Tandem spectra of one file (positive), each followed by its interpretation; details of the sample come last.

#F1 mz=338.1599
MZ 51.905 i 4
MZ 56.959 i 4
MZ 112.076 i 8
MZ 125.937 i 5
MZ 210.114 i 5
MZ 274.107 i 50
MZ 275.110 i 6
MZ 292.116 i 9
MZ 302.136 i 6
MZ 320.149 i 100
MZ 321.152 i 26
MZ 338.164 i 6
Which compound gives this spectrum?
Ion C17H24NO6+, likely [M+H]+ of C17H23NO6; structure open. Estimated probability 0.77. Eluted at 1.9 min.
Annotated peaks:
  320.149: C17H22NO5+ (loss of H2O)
  274.107: C15H16NO4+ (loss of C2H8O2)
  210.114: C11H16NO3+
  112.076: C6H10NO+

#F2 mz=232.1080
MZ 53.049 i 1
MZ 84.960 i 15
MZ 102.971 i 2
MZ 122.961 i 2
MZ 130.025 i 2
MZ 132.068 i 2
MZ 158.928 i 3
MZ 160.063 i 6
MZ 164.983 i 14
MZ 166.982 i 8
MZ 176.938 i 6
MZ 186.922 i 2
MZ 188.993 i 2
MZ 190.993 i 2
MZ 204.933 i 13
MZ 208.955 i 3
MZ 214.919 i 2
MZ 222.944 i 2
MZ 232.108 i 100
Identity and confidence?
Likely inorganic or metal-containing ion. A better scan would help confirm this. Estimated probability 0.78. Eluted at 2.0 min.

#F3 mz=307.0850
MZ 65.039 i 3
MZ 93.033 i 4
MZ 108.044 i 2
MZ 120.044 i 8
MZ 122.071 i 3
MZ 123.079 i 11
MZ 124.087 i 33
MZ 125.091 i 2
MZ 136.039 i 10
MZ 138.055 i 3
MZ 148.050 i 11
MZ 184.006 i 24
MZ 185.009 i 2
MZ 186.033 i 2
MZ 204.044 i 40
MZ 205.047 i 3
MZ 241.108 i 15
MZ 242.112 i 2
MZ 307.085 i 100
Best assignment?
Likely Cc1cc(C)nc(NS(=O)(=O)c2ccc(NC=O)cc2)n1 (C13H14N4O3S, [M+H]+). Likely class: Benzene and substituted derivatives. Estimated probability 0.73. Eluted at 2.0 min.
Annotated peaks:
  307.085: C13H15N4O3S+ precursor
  241.108: C13H13N4O+ (loss of H2O2S)
  204.044: C6H10N3O3S+
  186.033: C6H8N3O2S+
  184.006: C7H6NO3S+
  148.050: C7H6N3O+
  138.055: C7H8NO2+
  136.039: C7H6NO2+
  124.087: C6H10N3+
  123.079: C6H9N3+•
  122.071: C6H8N3+
  120.044: C7H6NO+
  108.044: C6H6NO+
  93.033: C6H5O+
  65.039: C5H5+
Ranked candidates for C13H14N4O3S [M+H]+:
  Cc1cc(C)nc(NS(=O)(=O)c2ccc(NC=O)cc2)n1 (0.73)
  not listed (0.27)

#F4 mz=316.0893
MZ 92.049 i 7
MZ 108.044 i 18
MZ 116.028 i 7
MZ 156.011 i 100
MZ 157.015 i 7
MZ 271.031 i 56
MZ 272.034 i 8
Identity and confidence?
Tentative formulas, best first: C13H13F3N3O3+ 0.20. Losses from the precursor: C2H7N to 271.031. Low-mass fragments fit 92.049 C6H6N+. Eluted at 2.1 min.

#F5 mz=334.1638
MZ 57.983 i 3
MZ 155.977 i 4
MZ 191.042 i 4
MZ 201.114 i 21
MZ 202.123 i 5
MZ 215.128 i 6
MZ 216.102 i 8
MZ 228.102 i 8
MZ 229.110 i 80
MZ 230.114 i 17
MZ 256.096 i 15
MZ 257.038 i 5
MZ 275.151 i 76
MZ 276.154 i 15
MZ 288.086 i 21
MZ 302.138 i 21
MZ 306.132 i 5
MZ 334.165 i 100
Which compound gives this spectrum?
Best ion formula, uncertain: C18H24NO5+. Estimated probability 0.70. Eluted at 2.2 min.
Annotated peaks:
  334.165: C18H24NO5+ precursor
  306.132: C16H20NO5+ (loss of C2H4)
  302.138: C17H20NO4+ (loss of CH4O)
  275.151: C16H21NO3+•
  256.096: C15H14NO3+ (loss of C3H10O2)
  229.110: C14H15NO2+•
  228.102: C14H14NO2+
  216.102: C13H14NO2+
  215.128: C11H19O4+
  202.123: C13H16NO+
  201.114: C13H15NO+•

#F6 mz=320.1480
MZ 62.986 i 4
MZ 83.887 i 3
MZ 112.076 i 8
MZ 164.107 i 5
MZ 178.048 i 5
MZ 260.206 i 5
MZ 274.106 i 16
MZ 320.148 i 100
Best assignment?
Best ion formula, uncertain: C17H22NO5+. Estimated probability 0.83. Eluted at 2.0 min.
Annotated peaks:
  320.148: C17H22NO5+ precursor
  274.106: C15H16NO4+ (loss of C2H6O)
  164.107: C10H14NO+
  112.076: C6H10NO+
Ranked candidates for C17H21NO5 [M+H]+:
  CCOC(=O)C1=C(C)NC(C)=C(C(=O)OCC)C1c1ccco1 (0.08)
  CCOC(=O)C1CCCN(C(=O)C2COc3ccccc3O2)C1 (0.06)
  not listed (0.86)

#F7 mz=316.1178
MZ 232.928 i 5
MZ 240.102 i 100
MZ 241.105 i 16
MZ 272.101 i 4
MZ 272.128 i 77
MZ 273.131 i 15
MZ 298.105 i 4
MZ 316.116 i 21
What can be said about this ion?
Best ion formula, uncertain: C17H18NO5+. Estimated probability 0.52. Eluted at 1.9 min.
Annotated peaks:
  316.116: C17H18NO5+ precursor
  272.128: C16H18NO3+ (loss of CO2)
  240.102: C15H14NO2+ (loss of C2H4O3)

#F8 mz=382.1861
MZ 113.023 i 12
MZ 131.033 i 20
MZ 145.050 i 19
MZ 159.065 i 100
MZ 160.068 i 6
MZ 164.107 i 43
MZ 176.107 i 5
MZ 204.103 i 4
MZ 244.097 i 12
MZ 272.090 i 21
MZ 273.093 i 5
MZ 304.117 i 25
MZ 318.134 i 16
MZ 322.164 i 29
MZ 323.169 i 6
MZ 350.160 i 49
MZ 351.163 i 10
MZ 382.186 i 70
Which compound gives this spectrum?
Losses from the precursor: CH4O to 350.160, C2H4O2 to 322.164. Low-mass fragments fit 113.023 C5H5O3+. Eluted at 2.2 min.

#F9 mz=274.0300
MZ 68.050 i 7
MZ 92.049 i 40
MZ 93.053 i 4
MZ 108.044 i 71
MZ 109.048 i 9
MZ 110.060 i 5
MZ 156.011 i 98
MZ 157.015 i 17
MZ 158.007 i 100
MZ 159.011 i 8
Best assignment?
Low-mass fragments fit 92.049 C6H6N+, 68.050 C4H6N+. Eluted at 2.1 min.

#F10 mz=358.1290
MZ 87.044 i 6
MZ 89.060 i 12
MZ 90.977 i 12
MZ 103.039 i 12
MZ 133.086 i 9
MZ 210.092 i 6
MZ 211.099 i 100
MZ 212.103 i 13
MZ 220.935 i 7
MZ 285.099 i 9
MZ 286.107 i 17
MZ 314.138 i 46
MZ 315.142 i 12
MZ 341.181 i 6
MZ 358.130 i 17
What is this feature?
Tentative formulas, best first: C19H20NO6+ 0.51. The first would be C19H19NO6 as [M+H]+. If C19H20NO6+: peaks explained: 314.138 C18H20NO4+, 286.107 C16H16NO4+, 210.092 C14H12NO+, 133.086 C6H13O3+, 103.039 C4H7O3+, 89.060 C4H9O2+, 87.044 C4H7O2+. Eluted at 1.9 min.

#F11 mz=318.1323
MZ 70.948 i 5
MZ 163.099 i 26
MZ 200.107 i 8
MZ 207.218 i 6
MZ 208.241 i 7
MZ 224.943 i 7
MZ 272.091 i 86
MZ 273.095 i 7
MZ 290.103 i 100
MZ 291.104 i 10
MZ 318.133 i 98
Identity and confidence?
Ion C17H20NO5+, likely [M+H]+ of C17H19NO5; structure open. Estimated probability 0.87. Eluted at 2.2 min.
Annotated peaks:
  318.133: C17H20NO5+ precursor
  290.103: C15H16NO5+ (loss of C2H4)
  272.091: C15H14NO4+ (loss of C2H6O)
  200.107: C13H14NO+
  163.099: C10H13NO+•

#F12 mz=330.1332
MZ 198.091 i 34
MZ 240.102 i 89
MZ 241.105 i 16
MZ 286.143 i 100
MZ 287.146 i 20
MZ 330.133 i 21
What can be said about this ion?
Ion C18H20NO5+, likely [M+H]+ of C18H19NO5; structure open. Estimated probability 0.73. Eluted at 2.2 min.
Annotated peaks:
  330.133: C18H20NO5+ precursor
  286.143: C17H20NO3+ (loss of CO2)
  240.102: C15H14NO2+ (loss of C3H6O3)
  198.091: C13H12NO+

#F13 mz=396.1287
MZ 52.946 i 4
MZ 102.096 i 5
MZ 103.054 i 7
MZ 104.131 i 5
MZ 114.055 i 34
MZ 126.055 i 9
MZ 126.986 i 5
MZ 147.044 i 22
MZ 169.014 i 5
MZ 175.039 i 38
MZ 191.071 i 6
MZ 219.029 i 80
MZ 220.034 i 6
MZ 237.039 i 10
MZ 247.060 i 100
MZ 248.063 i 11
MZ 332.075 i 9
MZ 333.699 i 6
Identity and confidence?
Tentative formulas, best first: C18H22NO9+ 0.85. If C18H22NO9+: peaks explained: 332.075 C16H14NO7+, 247.060 C13H11O5+, 237.039 C11H9O6+, 219.029 C11H7O5+, 191.071 C11H11O3+, 175.039 C10H7O3+, 169.014 C7H5O5+, 147.044 C9H7O2+, 126.986 CH3O7+, 103.054 C8H7+. Eluted at 1.9 min.

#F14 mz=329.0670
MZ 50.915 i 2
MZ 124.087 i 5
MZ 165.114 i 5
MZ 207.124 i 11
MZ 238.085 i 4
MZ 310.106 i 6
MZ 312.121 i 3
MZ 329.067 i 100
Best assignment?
Ion formula C13H14N4NaO3S+; adduct and structure open. Another ion of the same compound would help confirm this. Eluted at 2.0 min.

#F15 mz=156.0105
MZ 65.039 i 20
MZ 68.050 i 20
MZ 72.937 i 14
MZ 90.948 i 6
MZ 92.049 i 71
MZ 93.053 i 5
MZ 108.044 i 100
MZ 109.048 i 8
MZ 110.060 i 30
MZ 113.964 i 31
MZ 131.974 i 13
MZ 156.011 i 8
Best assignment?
Ion C6H6NO2S+, likely [M+H]+ of C6H5NO2S; structure open. Estimated probability 0.85. Eluted at 2.1 min.
Annotated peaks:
  156.011: C6H6NO2S+ precursor
  113.964: C3NO2S+ (loss of C3H6)
  108.044: C6H6NO+ (loss of OS)
  92.049: C6H6N+ (loss of O2S)
  68.050: C4H6N+ (loss of C2O2S)
  65.039: C5H5+ (loss of CHNO2S)

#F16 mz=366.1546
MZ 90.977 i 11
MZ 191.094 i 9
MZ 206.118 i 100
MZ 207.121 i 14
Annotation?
Best ion formula, uncertain: C18H24NO7+. Estimated probability 0.59. Eluted at 1.8 min.
Annotated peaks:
  206.118: C12H16NO2+

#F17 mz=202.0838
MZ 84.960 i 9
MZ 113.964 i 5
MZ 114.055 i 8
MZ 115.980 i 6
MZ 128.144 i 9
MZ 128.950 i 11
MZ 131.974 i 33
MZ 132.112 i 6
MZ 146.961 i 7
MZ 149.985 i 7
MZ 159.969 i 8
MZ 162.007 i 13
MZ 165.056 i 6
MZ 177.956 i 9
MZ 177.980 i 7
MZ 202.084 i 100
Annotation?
Ion formula C10H13NNaO2+; adduct and structure open. Another ion of the same compound would help confirm this. Eluted at 1.8 min.

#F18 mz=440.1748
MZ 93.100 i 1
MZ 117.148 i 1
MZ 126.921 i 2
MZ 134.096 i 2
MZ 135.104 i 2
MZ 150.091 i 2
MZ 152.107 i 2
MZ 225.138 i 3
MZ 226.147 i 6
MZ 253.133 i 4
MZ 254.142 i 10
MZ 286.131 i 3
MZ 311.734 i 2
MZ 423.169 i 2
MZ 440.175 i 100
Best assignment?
Low-mass fragments fit 134.096 C9H12N+. Eluted at 2.2 min.

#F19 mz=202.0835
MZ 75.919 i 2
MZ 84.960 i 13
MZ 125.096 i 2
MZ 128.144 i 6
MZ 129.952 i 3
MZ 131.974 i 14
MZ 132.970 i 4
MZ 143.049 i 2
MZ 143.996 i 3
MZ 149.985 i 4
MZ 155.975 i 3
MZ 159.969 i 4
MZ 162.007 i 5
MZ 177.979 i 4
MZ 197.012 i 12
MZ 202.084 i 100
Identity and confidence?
Ion formula C10H13NNaO2+; adduct and structure open. Another ion of the same compound would help confirm this. Eluted at 2.4 min.

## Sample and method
MS platform: Q Exactive
Preparation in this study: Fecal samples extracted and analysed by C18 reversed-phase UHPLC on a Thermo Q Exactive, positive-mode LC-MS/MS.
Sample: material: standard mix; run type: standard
Study: ONR MouseStudy
Keywords: Sleep Disruption
